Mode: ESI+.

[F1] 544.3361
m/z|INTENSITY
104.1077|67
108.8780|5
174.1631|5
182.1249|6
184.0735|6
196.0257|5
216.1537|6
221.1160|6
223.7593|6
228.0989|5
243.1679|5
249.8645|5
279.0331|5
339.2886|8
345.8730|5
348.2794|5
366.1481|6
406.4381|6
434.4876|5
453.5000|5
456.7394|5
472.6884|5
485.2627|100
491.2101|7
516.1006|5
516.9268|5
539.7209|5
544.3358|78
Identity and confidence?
Probably LPC 18:1, C26H52NO7P, as [M+Na]+.
Peak formulas, by exact mass: 104.1077 = C5H14NO+; 339.2886 = C21H39O3+; 485.2627 = C23H43NaO7P+; 544.3358 = precursor

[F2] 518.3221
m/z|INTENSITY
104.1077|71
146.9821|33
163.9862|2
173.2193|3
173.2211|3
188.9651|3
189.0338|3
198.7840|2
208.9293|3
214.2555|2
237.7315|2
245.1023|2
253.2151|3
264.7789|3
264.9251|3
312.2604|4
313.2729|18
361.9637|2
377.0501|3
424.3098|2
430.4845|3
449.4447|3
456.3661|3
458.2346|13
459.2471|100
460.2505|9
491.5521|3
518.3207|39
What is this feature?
Probably LPC 16:0, C24H50NO7P, as [M+Na]+.
Peak formulas, by exact mass: 104.1077 = C5H14NO+; 146.9821 = C2H5NaO4P+; 313.2729 = C19H37O3+; 459.2471 = C21H41NaO7P+; 518.3207 = precursor

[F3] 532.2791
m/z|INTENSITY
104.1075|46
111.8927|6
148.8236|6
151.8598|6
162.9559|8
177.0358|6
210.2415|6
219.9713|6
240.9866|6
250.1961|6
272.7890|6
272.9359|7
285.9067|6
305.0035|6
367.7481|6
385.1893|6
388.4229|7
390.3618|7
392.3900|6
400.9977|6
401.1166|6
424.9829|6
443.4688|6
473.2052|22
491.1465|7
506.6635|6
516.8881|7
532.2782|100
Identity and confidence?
Neutral losses: C3H9N to 473.2052.

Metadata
Organism: Bathymodiolus puteoserpentis
Method: AP-MALDI imaging, DHB matrix, positive mode
Title: MetaboLights MTBLS805 - GNPS Spatial metabolomics of in situ, host-microbe interactions (On-tissue MALDI imaging MS/MS assay)
